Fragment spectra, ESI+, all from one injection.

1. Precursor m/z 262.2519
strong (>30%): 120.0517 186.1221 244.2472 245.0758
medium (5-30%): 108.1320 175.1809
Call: Ion formula probably C18H32N+. This ion alone may not settle the call. RT = 29.6 min

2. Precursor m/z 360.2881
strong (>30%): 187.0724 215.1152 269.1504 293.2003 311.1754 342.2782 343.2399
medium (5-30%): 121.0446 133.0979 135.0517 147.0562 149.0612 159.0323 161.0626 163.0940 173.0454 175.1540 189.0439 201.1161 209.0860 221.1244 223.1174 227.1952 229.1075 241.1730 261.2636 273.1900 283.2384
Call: Ion formula probably C23H38NO2+. Some main peaks are unassigned, so the spectrum may be mixed. RT = 29.7 min

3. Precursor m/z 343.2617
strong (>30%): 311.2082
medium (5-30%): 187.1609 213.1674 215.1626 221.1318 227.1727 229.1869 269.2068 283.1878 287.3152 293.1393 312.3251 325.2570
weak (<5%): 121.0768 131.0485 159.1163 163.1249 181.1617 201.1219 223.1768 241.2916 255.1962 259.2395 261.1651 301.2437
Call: The ion is C23H35O2+. A better scan would help confirm this. Some main peaks are unassigned, so the spectrum may be mixed. RT = 29.7 min

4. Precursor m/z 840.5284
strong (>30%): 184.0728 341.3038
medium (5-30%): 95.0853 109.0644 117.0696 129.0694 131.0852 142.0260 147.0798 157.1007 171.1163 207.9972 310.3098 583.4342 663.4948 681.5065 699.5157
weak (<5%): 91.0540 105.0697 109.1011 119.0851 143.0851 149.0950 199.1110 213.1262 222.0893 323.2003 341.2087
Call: Small ions: 171.1163 C13H15+, 157.1007 C12H13+, 131.0852 C10H11+, 129.0694 C10H9+, 117.0696 C9H9+, 95.0853 C7H11+. No confident formula. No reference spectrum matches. RT = 29.7 min

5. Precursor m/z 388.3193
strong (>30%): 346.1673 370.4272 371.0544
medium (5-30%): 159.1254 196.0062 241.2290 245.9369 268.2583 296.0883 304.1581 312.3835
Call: Ion formula probably C25H42NO2+. Some main peaks are unassigned, so the spectrum may be mixed. RT = 29.8 min

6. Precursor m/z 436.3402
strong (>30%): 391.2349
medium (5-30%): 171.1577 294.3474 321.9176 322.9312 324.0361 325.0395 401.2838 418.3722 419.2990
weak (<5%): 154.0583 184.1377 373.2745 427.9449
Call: Ion formula probably C26H46NO4+. Some main peaks are unassigned, so the spectrum may be mixed. RT = 30.0 min

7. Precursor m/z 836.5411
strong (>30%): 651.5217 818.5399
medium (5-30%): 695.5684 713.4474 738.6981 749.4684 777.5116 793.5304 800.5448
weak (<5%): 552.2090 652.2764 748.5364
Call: C46H79NO10P+; most likely C46H78NO10P as [M+H]+. No structure assigned. Likely class: Glycerophospholipids. A better scan would help confirm this. Estimated probability 0.93. RT = 30.1 min

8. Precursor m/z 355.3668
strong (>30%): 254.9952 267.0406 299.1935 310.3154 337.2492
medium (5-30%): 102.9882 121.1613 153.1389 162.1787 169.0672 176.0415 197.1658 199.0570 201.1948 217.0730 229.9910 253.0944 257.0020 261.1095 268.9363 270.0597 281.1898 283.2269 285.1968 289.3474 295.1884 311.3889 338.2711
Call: Likely siloxane background ion. A better scan would help confirm this. Estimated probability 0.93. RT = 30.2 min

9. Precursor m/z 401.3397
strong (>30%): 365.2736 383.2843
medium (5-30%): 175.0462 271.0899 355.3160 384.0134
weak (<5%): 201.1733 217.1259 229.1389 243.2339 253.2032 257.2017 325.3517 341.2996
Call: The ion is C27H45O2+. A better scan would help confirm this. Some main peaks are unassigned, so the spectrum may be mixed. RT = 30.3 min

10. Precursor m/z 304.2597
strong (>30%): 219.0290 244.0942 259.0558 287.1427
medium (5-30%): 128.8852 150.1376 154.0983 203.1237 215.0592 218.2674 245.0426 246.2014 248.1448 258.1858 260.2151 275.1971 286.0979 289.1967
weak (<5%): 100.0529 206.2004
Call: The ion is C18H35NNaO+. This ion alone may not settle the call. Some main peaks are unassigned, so the spectrum may be mixed. RT = 30.3 min

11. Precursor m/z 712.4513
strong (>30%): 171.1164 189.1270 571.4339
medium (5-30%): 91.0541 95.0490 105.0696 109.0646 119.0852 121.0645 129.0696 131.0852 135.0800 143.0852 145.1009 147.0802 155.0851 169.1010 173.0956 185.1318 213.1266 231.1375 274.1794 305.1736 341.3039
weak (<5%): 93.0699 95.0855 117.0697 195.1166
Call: Ion formula probably C38H67NO9P+. Estimated probability 0.59. RT = 30.3 min.
Assigned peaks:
- 571.4339: C36H59O5+ (C2H8NO4P lost)
- 341.3039: C21H41O3+
- 305.1736: C18H25O4+
- 274.1794: C17H24NO2+
- 231.1375: C15H19O2+
- 213.1266: C15H17O+
- 195.1166: C15H15+
- 189.1270: C13H17O+
- 185.1318: C14H17+
- 173.0956: C12H13O+
- 171.1164: C13H15+
- 169.1010: C13H13+
- 155.0851: C12H11+
- 147.0802: C10H11O+
- 145.1009: C11H13+
- 143.0852: C11H11+
- 135.0800: C9H11O+
- 131.0852: C10H11+
- 129.0696: C10H9+
- 121.0645: C8H9O+
- 119.0852: C9H11+
- 117.0697: C9H9+
- 109.0646: C7H9O+
- 105.0696: C8H9+
- 95.0855: C7H11+
- 95.0490: C6H7O+
- 93.0699: C7H9+
- 91.0541: C7H7+

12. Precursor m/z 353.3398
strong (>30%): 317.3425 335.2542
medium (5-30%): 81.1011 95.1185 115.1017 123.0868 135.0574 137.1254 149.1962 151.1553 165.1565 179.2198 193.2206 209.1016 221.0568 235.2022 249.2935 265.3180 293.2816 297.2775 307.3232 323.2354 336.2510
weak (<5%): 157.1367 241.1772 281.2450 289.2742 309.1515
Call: The ion is C23H45O2+. A better scan would help confirm this. RT = 30.3 min

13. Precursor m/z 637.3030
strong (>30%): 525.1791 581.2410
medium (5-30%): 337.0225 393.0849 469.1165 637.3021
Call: Neutral losses: C4H8 to 581.2410. Candidate ion formulas, none certain: C29H49O15+, score 0.84. The first would be C29H48O15 as [M+H]+. Under C29H49O15+: peaks explained: 581.2410 C25H41O15+, 525.1791 C21H33O15+, 469.1165 C17H25O15+, 393.0849 C11H21O15+, 337.0225 C7H13O15+. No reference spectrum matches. RT = 30.4 min

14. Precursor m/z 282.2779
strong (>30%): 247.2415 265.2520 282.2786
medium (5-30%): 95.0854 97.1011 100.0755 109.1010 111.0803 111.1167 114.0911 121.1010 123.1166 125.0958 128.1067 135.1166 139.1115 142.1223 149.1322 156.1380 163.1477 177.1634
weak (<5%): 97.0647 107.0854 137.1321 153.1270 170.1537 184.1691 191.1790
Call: Tentatively the lipid FA 18:1 amide (C18H35NO, [M+H]+). Estimated probability 0.53. RT = 30.5 min.
Assigned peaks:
- 282.2786: precursor
- 265.2520: C18H33O+ (NH3 lost)
- 247.2415: C18H31+ (H2O + NH3 lost)
- 184.1691: C11H22NO+ (C7H14 lost)
- 170.1537: C10H20NO+ (C8H16 lost)
- 156.1380: C9H18NO+ (C9H18 lost)
- 153.1270: C10H17O+ (C8H19N lost)
- 149.1322: C11H17+ (C7H19NO lost)
- 142.1223: C8H16NO+ (C10H20 lost)
- 139.1115: C9H15O+ (C9H21N lost)
- 137.1321: C10H17+ (C8H19NO lost)
- 135.1166: C10H15+ (C8H21NO lost)
- 128.1067: C7H14NO+ (C11H22 lost)
- 125.0958: C8H13O+ (C10H23N lost)
- 123.1166: C9H15+ (C9H21NO lost)
- 121.1010: C9H13+ (C9H23NO lost)
- 114.0911: C6H12NO+ (C12H24 lost)
- 111.1167: C8H15+ (C10H21NO lost)
- 111.0803: C7H11O+ (C11H25N lost)
- 109.1010: C8H13+ (C10H23NO lost)
- 107.0854: C8H11+ (C10H25NO lost)
- 100.0755: C5H10NO+ (C13H26 lost)
- 97.1011: C7H13+ (C11H23NO lost)
- 97.0647: C6H9O+ (C12H27N lost)
- 95.0854: C7H11+ (C11H25NO lost)

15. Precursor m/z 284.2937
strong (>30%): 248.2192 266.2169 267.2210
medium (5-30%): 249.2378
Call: Ion formula probably C18H38NO+. A better scan would help confirm this. Some main peaks are unassigned, so the spectrum may be mixed. RT = 30.5 min

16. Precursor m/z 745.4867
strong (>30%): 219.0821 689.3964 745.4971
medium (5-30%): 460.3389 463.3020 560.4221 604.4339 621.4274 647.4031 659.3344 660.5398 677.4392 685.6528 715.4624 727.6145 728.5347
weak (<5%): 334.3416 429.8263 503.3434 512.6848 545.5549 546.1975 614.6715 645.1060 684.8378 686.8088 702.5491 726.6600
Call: Ion formula probably C44H65N4O6+. This ion alone may not settle the call. RT = 30.6 min

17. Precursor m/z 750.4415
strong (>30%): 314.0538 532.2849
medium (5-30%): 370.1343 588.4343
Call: Ion formula probably C44H61N3NaO6+. A better scan would help confirm this. RT = 30.7 min

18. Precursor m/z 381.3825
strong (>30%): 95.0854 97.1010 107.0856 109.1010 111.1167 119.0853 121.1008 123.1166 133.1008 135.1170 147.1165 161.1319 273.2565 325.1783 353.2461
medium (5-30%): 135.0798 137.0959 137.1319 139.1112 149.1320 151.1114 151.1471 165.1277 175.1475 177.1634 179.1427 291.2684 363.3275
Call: Small ions: 165.1277 C11H17O+, 161.1319 C12H17+, 151.1471 C11H19+, 149.1320 C11H17+, 147.1165 C11H15+, 137.1319 C10H17+, 137.0959 C9H13O+, 135.1170 C10H15+, 133.1008 C10H13+, 123.1166 C9H15+, 121.1008 C9H13+, 119.0853 C9H11+, 111.1167 C8H15+, 109.1010 C8H13+, 107.0856 C8H11+, 97.1010 C7H13+, 95.0854 C7H11+. Candidate ion formulas, none certain: C24H49N2O+, score 0.47. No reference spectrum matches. RT = 30.9 min

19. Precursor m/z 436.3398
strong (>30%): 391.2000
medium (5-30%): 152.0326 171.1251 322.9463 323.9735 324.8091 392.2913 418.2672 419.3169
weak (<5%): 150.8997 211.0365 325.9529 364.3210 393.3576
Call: Ion formula probably C26H46NO4+. A better scan would help confirm this. Some main peaks are unassigned, so the spectrum may be mixed. RT = 30.9 min

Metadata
Sample origin: Mus musculus
Acquired on: LTQ Orbitrap Velos
Study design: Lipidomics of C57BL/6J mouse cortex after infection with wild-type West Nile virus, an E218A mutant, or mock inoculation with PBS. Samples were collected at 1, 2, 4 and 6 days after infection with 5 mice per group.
Material: brain cortex
Method: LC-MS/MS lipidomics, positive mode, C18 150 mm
Time: 6 days
Strain: C57BL/6J
Treatment: wild-type West Nile virus
Extract: MPLEx chloroform/methanol, lipid phase
Title: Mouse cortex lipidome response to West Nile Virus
